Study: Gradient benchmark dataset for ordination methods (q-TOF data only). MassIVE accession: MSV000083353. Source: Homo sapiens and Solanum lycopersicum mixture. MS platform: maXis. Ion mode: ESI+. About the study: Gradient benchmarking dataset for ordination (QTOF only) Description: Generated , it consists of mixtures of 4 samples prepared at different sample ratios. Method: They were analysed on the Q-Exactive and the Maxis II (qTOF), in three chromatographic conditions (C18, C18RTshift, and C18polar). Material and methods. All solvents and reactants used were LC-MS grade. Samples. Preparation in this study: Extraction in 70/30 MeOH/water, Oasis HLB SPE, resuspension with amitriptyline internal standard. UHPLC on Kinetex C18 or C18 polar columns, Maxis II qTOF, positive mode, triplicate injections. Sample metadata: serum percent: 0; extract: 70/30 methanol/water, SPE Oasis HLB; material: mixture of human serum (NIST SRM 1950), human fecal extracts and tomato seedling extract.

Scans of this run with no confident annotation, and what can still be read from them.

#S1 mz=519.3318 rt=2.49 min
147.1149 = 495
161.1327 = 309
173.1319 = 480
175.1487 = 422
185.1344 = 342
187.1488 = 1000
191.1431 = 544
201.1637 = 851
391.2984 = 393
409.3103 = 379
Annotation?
Main product ions: 201.1637 C15H21+, 191.1431 C13H19O+, 187.1488 C14H19+. [M+H]+ of C30H46O7; probably CC1(C)CCC2(C(=O)O)CCC3(C)C(=CCC4C5(C)CC(O)C(O)C(C)(C(=O)O)C5CCC43C)C2C1O or a near isomer.

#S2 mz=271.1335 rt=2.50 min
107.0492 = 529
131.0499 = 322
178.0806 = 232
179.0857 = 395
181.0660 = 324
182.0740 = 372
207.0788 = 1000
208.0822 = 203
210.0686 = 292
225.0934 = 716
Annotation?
Fragments with one fitting formula: 107.0492 C7H7O+. No confident formula. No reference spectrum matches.

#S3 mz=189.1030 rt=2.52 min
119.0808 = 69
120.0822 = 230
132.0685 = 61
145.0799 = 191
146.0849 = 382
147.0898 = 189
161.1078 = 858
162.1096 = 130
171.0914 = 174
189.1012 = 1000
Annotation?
Losses from the precursor: H2O to 171.0914, CO to 161.1078. Ion formula probably C11H13N2O+. A better scan would help confirm this.

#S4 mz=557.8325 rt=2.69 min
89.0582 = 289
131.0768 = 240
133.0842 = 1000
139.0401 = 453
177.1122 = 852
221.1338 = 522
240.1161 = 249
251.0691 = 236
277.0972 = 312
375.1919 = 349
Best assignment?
No confident formula. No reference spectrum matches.

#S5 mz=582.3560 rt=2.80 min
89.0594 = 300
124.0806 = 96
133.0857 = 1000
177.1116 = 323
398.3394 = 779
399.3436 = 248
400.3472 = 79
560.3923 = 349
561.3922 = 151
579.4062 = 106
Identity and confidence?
Fragments with one fitting formula: 133.0857 C6H13O3+, 89.0594 C4H9O2+. Commonly read as 133.0857 (polyethylene glycol unit), 89.0594 (polyethylene glycol unit), though other structures fit. No confident formula. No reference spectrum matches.

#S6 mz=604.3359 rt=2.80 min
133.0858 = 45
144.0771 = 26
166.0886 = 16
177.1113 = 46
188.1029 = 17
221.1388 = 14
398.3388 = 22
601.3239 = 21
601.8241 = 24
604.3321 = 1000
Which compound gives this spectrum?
Fragments with one fitting formula: 144.0771 C5H10N3O2+, 133.0858 C6H13O3+. Commonly read as 133.0858 (polyethylene glycol unit), though other structures fit. No confident formula. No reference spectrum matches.

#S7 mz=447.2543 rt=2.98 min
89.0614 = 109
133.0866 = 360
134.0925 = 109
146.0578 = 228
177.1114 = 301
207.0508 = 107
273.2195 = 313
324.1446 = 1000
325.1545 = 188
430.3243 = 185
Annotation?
Fragments with one fitting formula: 133.0866 C6H13O3+. Commonly read as 133.0866 (polyethylene glycol unit), though other structures fit. No confident formula. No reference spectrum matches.

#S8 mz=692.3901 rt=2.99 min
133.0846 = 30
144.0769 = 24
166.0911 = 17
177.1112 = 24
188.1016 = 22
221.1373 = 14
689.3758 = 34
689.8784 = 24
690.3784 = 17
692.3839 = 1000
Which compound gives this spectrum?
Fragments with one fitting formula: 144.0769 C5H10N3O2+. No confident formula. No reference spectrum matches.

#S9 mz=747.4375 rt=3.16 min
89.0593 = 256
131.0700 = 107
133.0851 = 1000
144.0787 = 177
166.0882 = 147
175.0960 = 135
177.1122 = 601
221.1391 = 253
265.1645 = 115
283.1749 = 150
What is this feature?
Fragments with one fitting formula: 131.0700 C6H11O3+, 89.0593 C4H9O2+. Commonly read as 89.0593 (polyethylene glycol unit), though other structures fit. No confident formula. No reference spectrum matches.

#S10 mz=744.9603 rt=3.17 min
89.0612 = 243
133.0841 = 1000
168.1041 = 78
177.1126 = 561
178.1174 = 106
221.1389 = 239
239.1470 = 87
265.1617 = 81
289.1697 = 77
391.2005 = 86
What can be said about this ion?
No confident formula. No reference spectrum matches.

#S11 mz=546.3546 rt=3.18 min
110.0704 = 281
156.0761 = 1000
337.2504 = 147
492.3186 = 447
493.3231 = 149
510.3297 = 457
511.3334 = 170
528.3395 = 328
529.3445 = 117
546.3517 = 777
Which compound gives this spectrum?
[M+H]+ of C30H47N3O6; probably His-CA, CC(CCC(=O)NC(Cc1cnc[nH]1)C(=O)O)C1CCC2C3C(O)CC4CC(O)CCC4(C)C3CC(O)C12C or a near isomer. Likely class: Steroids and steroid derivatives. A better scan would help confirm this.
Ranked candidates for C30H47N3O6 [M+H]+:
- His-CA, CC(CCC(=O)NC(Cc1cnc[nH]1)C(=O)O)C1CCC2C3C(O)CC4CC(O)CCC4(C)C3CC(O)C12C 24%
- CC(CCC(=O)c1ncc(CC(N)C(=O)O)[nH]1)C1CCC2C3C(O)CC4CC(O)CCC4(C)C3CC(O)C12C 5%
- none of these 71%

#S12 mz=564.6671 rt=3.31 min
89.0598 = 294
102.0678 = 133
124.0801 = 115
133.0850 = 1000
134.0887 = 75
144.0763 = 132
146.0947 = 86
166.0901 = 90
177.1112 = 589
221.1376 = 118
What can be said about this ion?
Fragments with one fitting formula: 144.0763 C5H10N3O2+, 89.0598 C4H9O2+. Commonly read as 89.0598 (polyethylene glycol unit), though other structures fit. No confident formula. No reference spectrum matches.

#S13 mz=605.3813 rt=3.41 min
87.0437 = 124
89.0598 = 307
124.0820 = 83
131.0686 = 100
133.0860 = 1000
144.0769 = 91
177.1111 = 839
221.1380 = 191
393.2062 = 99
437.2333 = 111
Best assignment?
Fragments with one fitting formula: 133.0860 C6H13O3+, 89.0598 C4H9O2+, 87.0437 C4H7O2+. Commonly read as 133.0860 (polyethylene glycol unit), 89.0598 (polyethylene glycol unit), though other structures fit. No confident formula. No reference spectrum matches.

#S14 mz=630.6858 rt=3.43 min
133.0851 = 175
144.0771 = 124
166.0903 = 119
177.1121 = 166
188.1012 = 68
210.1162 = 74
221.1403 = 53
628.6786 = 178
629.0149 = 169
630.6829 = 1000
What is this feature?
Fragments with one fitting formula: 144.0771 C5H10N3O2+. No confident formula. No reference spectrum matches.

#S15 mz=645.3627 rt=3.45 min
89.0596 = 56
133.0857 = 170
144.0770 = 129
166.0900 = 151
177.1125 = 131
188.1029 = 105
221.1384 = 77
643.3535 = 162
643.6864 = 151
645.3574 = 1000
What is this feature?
Fragments with one fitting formula: 144.0770 C5H10N3O2+, 133.0857 C6H13O3+, 89.0596 C4H9O2+. Commonly read as 133.0857 (polyethylene glycol unit), 89.0596 (polyethylene glycol unit), though other structures fit. No confident formula. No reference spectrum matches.

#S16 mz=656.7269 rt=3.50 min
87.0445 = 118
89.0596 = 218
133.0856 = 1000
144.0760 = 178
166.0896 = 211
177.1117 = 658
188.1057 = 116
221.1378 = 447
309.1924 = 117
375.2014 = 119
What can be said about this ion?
Fragments with one fitting formula: 133.0856 C6H13O3+, 89.0596 C4H9O2+, 87.0445 C4H7O2+. Commonly read as 133.0856 (polyethylene glycol unit), 89.0596 (polyethylene glycol unit), though other structures fit. No confident formula. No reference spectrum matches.

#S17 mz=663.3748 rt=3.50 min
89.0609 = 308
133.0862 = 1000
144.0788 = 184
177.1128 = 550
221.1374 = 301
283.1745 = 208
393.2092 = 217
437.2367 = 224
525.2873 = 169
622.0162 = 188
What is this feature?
Fragments with one fitting formula: 133.0862 C6H13O3+. Commonly read as 133.0862 (polyethylene glycol unit), though other structures fit. No confident formula. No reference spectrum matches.

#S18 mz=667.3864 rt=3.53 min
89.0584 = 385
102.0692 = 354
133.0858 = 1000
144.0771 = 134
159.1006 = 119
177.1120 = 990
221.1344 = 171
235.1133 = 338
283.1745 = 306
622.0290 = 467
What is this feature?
Fragments with one fitting formula: 144.0771 C5H10N3O2+, 133.0858 C6H13O3+. Commonly read as 133.0858 (polyethylene glycol unit), though other structures fit. No confident formula. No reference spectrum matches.

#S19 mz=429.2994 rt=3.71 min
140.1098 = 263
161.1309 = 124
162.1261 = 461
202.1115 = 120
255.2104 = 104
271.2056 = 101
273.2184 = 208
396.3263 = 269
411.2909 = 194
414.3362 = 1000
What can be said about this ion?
No confident formula. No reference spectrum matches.

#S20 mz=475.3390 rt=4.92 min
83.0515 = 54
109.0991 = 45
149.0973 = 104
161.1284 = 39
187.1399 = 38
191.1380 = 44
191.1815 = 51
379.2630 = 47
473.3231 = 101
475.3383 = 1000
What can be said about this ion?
Ion formula probably C27H48NaO5+. This ion alone may not settle the call.

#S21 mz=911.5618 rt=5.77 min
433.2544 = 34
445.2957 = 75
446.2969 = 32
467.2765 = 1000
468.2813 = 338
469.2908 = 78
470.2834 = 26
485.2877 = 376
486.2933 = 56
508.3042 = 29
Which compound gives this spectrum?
Ion formula probably C54H80NaO10+. This ion alone may not settle the call.

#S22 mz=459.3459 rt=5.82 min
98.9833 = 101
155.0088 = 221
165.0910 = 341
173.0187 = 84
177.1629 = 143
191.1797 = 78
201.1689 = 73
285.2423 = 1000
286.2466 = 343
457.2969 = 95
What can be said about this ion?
Ion formula probably C29H47O4+. This spectrum alone may not be enough to confirm it.

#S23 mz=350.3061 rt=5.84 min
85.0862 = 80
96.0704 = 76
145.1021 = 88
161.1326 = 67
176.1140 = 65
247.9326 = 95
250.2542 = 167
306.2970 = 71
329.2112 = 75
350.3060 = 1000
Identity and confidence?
Composition C22H40NO2+; not identified further.

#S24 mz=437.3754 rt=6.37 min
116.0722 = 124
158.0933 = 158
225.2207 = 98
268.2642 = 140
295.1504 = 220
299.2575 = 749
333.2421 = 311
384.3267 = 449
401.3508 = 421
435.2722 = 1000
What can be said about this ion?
No confident formula. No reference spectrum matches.

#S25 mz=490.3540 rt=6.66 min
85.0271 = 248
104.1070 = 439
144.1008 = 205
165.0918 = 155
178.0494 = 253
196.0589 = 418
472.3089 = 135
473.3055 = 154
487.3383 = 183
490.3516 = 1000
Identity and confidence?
Ion formula probably C29H48NO5+.

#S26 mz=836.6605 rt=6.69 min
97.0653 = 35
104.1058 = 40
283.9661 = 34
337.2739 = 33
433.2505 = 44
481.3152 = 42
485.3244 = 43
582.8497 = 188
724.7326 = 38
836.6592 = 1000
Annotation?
Fragments with one fitting formula: 97.0653 C6H9O+. No confident formula. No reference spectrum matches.

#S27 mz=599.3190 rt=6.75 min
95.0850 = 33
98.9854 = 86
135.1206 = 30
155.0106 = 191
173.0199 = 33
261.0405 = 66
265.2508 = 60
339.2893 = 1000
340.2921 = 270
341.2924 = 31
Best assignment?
Tentatively the lipid LPI 18:1 (C27H51O12P, [M+H]+). A better scan would help confirm this.

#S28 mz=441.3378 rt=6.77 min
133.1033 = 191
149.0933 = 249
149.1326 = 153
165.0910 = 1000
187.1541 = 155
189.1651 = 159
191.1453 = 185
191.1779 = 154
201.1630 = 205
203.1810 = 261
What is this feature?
Composition C29H45O3+; not identified further.

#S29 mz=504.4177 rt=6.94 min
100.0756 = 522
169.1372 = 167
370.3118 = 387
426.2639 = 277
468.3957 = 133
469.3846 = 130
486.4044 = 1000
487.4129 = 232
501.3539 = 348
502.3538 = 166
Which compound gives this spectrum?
Losses from the precursor: 2 H2O to 468.3957. Fragments with one fitting formula: 100.0756 C5H10NO+. Tentative formulas, best first: C30H54N3O3+, score 0.61. If right, neutral C30H53N3O3, [M+H]+. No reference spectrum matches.

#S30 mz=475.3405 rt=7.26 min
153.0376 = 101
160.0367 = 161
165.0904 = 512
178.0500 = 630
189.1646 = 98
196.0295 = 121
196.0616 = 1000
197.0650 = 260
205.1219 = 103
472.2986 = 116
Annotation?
Ion formula probably C29H47O5+. A better scan would help confirm this. Much of the strong signal is not assigned to this ion.

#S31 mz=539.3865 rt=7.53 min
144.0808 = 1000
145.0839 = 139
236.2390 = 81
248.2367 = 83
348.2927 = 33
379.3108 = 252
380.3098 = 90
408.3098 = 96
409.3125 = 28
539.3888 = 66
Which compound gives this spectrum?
C33H51N2O4+; most likely C33H50N2O4 as [M+H]+. No structure assigned.

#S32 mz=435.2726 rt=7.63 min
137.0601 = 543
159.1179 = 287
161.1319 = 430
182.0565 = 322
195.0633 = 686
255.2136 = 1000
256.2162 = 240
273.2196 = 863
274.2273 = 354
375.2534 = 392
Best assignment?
Losses from the precursor: C6H10O5 to 273.2196. Ion formula probably C23H40NaO6+. This spectrum alone may not be enough to confirm it.

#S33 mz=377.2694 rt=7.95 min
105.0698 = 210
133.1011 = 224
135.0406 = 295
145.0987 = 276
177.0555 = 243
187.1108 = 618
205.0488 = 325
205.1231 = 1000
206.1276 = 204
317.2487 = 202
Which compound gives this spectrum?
Losses from the precursor: C2H4O2 to 317.2487. Composition C23H37O4+; not identified further.

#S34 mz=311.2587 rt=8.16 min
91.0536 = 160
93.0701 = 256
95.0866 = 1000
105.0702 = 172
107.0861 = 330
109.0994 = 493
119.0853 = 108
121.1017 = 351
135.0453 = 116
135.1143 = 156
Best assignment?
Ion formula probably C19H35O3+. This spectrum alone may not be enough to confirm it.
